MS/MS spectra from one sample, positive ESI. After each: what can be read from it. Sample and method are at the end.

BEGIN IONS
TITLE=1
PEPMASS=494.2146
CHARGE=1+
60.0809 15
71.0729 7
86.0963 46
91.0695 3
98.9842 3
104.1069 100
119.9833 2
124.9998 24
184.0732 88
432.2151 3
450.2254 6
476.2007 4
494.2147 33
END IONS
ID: Ranked ion formulas (unconfirmed): C21H37NO10P+, score 0.51; C26H33NNaO7+, score 0.44. If right, neutral C21H36NO10P, [M+H]+. Under C21H37NO10P+: fragments: 450.2254 C20H37NO8P+, 124.9998 C2H6O4P+, 104.1069 C5H14NO+, 86.0963 C5H12N+, 60.0809 C3H10N+. RT 4.3 min.

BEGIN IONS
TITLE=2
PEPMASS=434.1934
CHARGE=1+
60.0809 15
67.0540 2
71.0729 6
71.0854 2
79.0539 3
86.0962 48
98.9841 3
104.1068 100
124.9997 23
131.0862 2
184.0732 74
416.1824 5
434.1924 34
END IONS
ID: Ranked ion formulas (unconfirmed): C19H33NO8P+, score 0.73; C24H29NNaO5+, score 0.23. If right, neutral C19H32NO8P, [M+H]+. Under C19H33NO8P+: assigned ions: 124.9997 C2H6O4P+, 104.1068 C5H14NO+, 86.0962 C5H12N+, 60.0809 C3H10N+. RT 4.3 min.

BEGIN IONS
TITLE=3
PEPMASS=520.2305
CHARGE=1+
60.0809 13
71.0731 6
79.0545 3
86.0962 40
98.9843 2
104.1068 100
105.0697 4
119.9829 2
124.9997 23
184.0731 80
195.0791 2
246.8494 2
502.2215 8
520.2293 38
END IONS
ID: Fragments with one fitting formula: 104.1068 C5H14NO+, 86.0962 C5H12N+, 60.0809 C3H10N+. Often a marker: 104.1068 (choline); isomers are possible. RT 4.4 min.

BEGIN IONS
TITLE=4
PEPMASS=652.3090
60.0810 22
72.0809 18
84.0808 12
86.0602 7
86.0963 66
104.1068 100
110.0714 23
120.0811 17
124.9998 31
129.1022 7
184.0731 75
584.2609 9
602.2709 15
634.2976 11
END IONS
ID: Neutral losses: H2O to 634.2976. Fragments with one fitting formula: 110.0714 C5H8N3+, 104.1068 C5H14NO+, 86.0963 C5H12N+, 72.0809 C4H10N+, 60.0810 C3H10N+. Often a marker: 110.0714 (histidine immonium), 104.1068 (choline); isomers are possible. RT 4.4 min.

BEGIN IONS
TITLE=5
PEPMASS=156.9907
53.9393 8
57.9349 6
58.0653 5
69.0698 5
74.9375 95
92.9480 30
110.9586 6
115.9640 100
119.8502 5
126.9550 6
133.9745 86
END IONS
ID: Reads as inorganic or metal-containing ion. (p = 0.80). RT 4.5 min.

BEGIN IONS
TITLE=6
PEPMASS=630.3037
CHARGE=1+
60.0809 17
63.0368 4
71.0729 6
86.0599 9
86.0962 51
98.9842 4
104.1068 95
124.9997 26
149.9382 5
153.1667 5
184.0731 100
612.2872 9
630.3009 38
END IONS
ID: Fragments with one fitting formula: 104.1068 C5H14NO+, 86.0962 C5H12N+, 86.0599 C4H8NO+, 60.0809 C3H10N+. Often a marker: 104.1068 (choline); isomers are possible. Ranked ion formulas (unconfirmed): C30H49NO11P+, score 0.51; C35H45NNaO8+, score 0.10. RT 4.5 min.

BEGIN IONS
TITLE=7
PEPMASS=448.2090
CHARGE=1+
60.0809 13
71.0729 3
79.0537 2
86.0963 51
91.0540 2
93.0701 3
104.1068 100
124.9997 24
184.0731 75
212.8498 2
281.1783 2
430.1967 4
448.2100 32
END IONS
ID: Ranked ion formulas (unconfirmed): C20H35NO8P+, score 0.85; C25H31NNaO5+, score 0.13. If right, neutral C20H34NO8P, [M+H]+. Under C20H35NO8P+: main product ions: 124.9997 C2H6O4P+, 104.1068 C5H14NO+, 86.0963 C5H12N+, 60.0809 C3H10N+. RT 4.6 min.

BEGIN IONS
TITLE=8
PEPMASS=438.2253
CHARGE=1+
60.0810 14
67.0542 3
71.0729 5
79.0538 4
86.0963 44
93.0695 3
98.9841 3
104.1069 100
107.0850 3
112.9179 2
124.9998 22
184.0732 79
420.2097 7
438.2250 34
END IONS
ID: Assigned ions: 124.9998 C2H6O4P+, 104.1069 C5H14NO+, 86.0963 C5H12N+, 60.0810 C3H10N+. C19H37NO8P+; most likely C19H36NO8P as [M+H]+. No structure assigned. Likely class: Glycerophospholipids. (p = 0.83). RT 4.6 min.

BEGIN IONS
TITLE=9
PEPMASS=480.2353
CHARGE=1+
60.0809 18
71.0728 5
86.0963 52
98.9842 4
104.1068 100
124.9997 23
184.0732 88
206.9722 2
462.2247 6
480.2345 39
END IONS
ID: Assigned ions: 104.1068 C5H14NO+, 86.0963 C5H12N+. Tentative composition C21H39NO9P+. (p = 0.65). RT 4.7 min.

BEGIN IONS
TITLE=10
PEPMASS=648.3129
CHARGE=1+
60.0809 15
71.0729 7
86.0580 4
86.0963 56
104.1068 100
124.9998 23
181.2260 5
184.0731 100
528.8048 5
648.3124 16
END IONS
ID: Fragments with one fitting formula: 104.1068 C5H14NO+, 86.0963 C5H12N+, 60.0809 C3H10N+. Often a marker: 104.1068 (choline); isomers are possible. Ranked ion formulas (unconfirmed): C35H47NNaO9+, score 0.39; C32H51KNO10+, score 0.08. RT 4.7 min.

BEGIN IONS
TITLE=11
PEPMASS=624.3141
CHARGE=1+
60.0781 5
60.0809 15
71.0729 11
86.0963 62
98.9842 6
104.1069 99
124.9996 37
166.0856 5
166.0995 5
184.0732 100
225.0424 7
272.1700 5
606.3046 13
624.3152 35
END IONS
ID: Neutral losses: H2O to 606.3046. Assigned ions: 104.1069 C5H14NO+, 86.0963 C5H12N+. Tentative composition C28H51NO12P+. (p = 0.67). RT 4.7 min.

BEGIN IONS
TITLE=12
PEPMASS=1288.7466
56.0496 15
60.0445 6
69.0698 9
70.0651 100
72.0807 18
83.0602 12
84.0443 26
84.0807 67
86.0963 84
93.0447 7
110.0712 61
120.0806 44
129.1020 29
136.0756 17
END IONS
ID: Fragments with one fitting formula: 120.0806 C8H10N+, 110.0712 C5H8N3+, 86.0963 C5H12N+, 84.0807 C5H10N+, 70.0651 C4H8N+. Often a marker: 120.0806 (phenylalanine immonium), 110.0712 (histidine immonium), 86.0963 (leucine or isoleucine immonium); isomers are possible. RT 4.7 min.

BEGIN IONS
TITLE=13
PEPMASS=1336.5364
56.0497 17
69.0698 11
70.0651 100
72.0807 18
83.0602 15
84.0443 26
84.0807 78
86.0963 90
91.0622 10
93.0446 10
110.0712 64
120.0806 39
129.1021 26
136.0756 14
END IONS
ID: Fragments with one fitting formula: 120.0806 C8H10N+, 110.0712 C5H8N3+, 86.0963 C5H12N+, 84.0807 C5H10N+, 70.0651 C4H8N+. Often a marker: 120.0806 (phenylalanine immonium), 110.0712 (histidine immonium), 86.0963 (leucine or isoleucine immonium); isomers are possible. RT 4.7 min.

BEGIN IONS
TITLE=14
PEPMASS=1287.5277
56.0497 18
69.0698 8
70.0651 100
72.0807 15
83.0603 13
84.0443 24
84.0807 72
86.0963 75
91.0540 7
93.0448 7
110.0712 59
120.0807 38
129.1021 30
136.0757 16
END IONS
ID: Fragments with one fitting formula: 120.0807 C8H10N+, 110.0712 C5H8N3+, 86.0963 C5H12N+, 84.0807 C5H10N+, 70.0651 C4H8N+. Often a marker: 120.0807 (phenylalanine immonium), 110.0712 (histidine immonium), 86.0963 (leucine or isoleucine immonium); isomers are possible. RT 4.7 min.

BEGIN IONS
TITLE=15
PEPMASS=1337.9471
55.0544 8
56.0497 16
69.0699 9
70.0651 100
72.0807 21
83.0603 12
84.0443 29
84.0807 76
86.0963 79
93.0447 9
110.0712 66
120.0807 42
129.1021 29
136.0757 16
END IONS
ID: Fragments with one fitting formula: 120.0807 C8H10N+, 110.0712 C5H8N3+, 86.0963 C5H12N+, 84.0807 C5H10N+, 70.0651 C4H8N+. Often a marker: 120.0807 (phenylalanine immonium), 110.0712 (histidine immonium), 86.0963 (leucine or isoleucine immonium); isomers are possible. RT 4.7 min.

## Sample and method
Organism: Mus musculus
Instrument: Q Exactive
Study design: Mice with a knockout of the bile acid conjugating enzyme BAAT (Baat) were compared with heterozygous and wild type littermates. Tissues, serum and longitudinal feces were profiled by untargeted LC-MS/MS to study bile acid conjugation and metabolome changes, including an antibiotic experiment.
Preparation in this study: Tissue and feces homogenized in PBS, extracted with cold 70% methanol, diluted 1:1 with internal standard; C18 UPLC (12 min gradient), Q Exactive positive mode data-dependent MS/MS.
Material: blood serum
Extract: 70% methanol
Title: BAAT knockout mouse metabolome
